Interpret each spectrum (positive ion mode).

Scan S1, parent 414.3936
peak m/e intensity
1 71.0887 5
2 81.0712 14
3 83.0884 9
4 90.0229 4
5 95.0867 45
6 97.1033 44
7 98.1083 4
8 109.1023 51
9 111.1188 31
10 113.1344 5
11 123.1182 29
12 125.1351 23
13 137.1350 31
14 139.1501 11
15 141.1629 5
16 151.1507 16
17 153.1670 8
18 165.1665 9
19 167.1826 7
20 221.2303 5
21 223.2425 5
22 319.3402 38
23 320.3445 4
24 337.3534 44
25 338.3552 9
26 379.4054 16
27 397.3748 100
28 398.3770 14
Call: Best ion formula, uncertain: C25H52NO3+. A better scan would help confirm this. Much of the strong signal is not assigned to this ion. Retention 995 s.

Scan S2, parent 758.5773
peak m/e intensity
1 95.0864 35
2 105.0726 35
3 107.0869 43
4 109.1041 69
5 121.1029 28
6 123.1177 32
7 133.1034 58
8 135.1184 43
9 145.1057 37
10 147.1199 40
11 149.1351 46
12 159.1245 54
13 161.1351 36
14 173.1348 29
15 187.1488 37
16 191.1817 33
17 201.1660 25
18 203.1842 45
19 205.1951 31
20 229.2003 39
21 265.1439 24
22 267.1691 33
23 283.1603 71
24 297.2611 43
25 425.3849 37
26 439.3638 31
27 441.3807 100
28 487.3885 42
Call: By mass alone: 107.0869 C8H11+, 95.0864 C7H11+. Retention 1004 s.

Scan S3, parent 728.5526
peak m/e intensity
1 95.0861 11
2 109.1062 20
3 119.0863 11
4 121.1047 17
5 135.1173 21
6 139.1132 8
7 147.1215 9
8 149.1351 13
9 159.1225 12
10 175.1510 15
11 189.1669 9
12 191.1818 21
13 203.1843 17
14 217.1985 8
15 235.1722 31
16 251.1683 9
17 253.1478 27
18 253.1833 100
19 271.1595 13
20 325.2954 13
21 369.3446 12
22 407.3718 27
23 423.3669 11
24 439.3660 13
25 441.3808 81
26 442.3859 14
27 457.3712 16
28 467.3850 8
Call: By mass alone: 139.1132 C9H15O+, 95.0861 C7H11+. Retention 998 s.

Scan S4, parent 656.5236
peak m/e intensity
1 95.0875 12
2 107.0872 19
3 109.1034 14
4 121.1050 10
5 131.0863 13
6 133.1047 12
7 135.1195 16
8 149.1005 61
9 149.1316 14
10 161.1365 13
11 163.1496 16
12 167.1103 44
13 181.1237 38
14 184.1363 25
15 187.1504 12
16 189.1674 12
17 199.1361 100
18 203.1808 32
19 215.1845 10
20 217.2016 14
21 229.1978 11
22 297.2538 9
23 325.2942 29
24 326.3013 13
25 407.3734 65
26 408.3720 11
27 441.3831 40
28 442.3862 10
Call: Best ion formula, uncertain: C41H70NO5+. Retention 993 s.
Chance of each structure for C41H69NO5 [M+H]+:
C=C(CO)C1CCC2(C(=O)NCCCCCCCCCCC(=O)O)CCC3(C)C(CCC4C5(C)CCC(O)C(C)(C)C5CCC43C)C12 (19%)
C=C(C)C1CCC2(C(=O)NCCCCCCCCCCC(=O)O)CCC3(C)C(CCC4C5(C)CC(O)C(O)C(C)(C)C5CCC43C)C12 (10%)
none of these (71%)

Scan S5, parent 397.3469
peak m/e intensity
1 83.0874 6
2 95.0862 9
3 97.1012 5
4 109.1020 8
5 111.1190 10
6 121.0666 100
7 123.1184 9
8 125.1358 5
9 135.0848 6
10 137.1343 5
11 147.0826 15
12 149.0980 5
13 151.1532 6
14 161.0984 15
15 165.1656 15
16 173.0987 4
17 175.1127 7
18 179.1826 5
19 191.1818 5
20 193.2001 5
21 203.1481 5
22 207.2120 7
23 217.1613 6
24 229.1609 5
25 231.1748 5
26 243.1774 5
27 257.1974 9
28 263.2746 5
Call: By mass alone: 109.1020 C8H13+, 97.1012 C7H13+, 95.0862 C7H11+. Retention 995 s.

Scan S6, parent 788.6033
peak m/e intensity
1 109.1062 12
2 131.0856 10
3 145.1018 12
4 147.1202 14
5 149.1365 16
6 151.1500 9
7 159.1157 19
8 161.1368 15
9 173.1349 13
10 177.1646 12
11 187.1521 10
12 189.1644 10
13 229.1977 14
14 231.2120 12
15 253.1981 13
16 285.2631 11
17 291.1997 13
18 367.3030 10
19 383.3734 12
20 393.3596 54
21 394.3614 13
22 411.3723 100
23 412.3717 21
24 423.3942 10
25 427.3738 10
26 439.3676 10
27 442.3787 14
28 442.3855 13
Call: No confident match or formula. Retention 1014 s.

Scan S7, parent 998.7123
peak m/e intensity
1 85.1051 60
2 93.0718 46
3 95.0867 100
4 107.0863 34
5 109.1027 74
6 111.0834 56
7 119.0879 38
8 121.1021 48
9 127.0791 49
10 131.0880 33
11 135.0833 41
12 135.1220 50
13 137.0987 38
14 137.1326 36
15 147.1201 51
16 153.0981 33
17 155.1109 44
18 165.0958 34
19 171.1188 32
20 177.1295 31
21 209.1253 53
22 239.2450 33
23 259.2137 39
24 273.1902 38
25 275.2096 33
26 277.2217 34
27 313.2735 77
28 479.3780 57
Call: By mass alone: 109.1027 C8H13+, 107.0863 C8H11+, 95.0867 C7H11+. Retention 1002 s.

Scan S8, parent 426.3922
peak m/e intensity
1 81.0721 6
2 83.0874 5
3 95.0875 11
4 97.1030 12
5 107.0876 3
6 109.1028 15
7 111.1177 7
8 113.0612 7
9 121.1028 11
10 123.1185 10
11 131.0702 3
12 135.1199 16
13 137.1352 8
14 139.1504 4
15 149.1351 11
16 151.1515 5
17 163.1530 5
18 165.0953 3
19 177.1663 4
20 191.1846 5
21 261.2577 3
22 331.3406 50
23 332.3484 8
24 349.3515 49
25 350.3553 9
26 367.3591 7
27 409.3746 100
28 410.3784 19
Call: By mass alone: 113.0612 C6H9O2+, 111.1177 C8H15+, 109.1028 C8H13+. Retention 994 s.

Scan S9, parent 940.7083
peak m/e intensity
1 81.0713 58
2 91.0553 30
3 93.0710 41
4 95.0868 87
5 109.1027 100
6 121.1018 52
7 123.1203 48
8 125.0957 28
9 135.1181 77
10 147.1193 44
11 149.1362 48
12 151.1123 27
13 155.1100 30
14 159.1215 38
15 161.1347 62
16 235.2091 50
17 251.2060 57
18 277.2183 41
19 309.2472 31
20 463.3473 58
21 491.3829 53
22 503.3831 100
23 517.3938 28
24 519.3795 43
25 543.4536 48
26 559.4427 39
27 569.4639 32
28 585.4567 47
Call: By mass alone: 109.1027 C8H13+, 95.0868 C7H11+, 93.0710 C7H9+, 81.0713 C6H9+. Retention 996 s.

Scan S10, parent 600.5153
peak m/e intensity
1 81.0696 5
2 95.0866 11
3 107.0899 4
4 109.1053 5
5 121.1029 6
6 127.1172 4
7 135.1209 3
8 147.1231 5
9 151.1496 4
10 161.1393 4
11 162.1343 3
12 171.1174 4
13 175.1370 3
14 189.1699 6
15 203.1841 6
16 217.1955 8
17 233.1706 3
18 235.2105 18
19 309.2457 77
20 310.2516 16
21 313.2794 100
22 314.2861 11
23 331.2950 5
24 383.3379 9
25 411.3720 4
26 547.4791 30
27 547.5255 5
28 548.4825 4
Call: Best ion formula, uncertain: C35H70NO6+. A better scan would help confirm this. Retention 1007 s.

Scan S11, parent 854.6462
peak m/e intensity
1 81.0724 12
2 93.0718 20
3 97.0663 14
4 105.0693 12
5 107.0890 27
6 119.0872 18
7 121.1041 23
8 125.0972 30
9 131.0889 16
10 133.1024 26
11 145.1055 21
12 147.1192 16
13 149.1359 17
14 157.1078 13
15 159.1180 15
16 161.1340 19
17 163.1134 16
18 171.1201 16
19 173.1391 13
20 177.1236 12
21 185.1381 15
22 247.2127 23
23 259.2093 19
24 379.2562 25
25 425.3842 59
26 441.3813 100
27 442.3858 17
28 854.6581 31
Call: By mass alone: 97.0663 C6H9O+. Retention 1018 s.

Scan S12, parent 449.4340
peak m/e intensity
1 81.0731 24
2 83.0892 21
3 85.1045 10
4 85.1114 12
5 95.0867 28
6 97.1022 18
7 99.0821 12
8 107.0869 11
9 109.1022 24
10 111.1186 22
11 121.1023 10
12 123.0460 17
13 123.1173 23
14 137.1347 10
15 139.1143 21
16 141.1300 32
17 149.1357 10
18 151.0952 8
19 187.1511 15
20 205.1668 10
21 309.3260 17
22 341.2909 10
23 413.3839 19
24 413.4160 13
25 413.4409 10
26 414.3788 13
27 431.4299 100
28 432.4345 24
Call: By mass alone: 109.1022 C8H13+, 107.0869 C8H11+, 99.0821 C6H11O+, 97.1022 C7H13+, 95.0867 C7H11+. Retention 1009 s.

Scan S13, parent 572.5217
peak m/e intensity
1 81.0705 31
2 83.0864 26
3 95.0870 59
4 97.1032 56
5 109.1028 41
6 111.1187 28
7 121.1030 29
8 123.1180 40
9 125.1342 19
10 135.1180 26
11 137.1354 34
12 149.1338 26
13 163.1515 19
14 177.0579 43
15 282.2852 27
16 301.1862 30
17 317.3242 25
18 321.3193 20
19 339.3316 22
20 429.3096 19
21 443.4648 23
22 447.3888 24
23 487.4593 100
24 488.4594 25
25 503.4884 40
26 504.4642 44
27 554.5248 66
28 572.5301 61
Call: By mass alone: 109.1028 C8H13+, 95.0870 C7H11+, 83.0864 C6H11+, 81.0705 C6H9+. Retention 990 s.

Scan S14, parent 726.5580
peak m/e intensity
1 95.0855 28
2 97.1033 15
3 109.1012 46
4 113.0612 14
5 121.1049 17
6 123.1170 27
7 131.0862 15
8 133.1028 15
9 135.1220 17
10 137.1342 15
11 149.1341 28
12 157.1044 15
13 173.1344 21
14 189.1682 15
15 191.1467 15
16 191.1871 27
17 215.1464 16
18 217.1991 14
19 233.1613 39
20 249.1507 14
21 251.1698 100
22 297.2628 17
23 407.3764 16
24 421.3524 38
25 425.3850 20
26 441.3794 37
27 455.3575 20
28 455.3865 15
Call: By mass alone: 113.0612 C6H9O2+. Retention 1006 s.

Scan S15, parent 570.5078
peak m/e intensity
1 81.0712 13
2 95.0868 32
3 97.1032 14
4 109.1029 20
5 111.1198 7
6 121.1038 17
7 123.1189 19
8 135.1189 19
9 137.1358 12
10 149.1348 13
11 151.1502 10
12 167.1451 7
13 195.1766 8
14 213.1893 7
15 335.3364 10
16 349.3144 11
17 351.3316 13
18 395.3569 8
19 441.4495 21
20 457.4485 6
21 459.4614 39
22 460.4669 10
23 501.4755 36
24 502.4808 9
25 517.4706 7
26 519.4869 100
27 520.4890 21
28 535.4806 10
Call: Composition C34H68NO5+; not identified further. Retention 1000 s.

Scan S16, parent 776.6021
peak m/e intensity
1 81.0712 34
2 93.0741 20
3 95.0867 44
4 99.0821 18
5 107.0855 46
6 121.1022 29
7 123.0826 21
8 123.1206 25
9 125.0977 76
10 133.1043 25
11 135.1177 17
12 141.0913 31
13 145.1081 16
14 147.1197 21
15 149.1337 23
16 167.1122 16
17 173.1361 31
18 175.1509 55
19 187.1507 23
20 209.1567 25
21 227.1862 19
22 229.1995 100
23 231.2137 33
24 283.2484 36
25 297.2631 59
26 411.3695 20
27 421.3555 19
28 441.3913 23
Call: By mass alone: 125.0977 C8H13O+, 99.0821 C6H11O+, 95.0867 C7H11+, 81.0712 C6H9+. Retention 1008 s.

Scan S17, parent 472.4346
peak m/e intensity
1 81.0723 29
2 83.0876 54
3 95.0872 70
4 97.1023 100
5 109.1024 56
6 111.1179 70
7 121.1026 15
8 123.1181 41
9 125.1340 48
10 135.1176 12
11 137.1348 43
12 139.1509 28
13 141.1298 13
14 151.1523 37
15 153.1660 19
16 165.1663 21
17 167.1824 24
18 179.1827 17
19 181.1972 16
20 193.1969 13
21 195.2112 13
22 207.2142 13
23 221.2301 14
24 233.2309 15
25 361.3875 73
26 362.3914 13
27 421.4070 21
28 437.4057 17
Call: Likely formula C28H54O4 ([M+NH4]+, ion C28H58NO4+). Retention 1000 s.

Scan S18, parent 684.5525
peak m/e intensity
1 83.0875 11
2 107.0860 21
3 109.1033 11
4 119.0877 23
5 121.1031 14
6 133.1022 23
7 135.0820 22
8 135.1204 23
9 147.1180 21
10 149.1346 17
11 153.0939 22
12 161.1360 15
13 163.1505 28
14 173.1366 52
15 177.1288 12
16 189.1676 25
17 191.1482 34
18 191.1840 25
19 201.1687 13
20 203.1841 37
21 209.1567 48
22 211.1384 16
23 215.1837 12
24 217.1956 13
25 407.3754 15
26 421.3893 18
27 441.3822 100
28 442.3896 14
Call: By mass alone: 107.0860 C8H11+. Retention 1019 s.

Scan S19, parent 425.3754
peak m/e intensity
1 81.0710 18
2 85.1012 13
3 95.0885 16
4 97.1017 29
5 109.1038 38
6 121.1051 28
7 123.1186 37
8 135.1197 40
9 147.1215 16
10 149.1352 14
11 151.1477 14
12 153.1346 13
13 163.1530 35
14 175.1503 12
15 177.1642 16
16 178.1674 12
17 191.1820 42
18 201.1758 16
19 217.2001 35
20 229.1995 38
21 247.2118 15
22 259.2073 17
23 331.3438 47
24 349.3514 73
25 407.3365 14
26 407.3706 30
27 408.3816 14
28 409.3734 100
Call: By mass alone: 97.1017 C7H13+, 85.1012 C6H13+, 81.0710 C6H9+. Retention 999 s.

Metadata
Source given for the study: eudicotyledons
Acquired on: Maxis II q-TOF
Preparation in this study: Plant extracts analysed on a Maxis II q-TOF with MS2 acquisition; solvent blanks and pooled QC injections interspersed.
Dataset: Various plant parts
Repository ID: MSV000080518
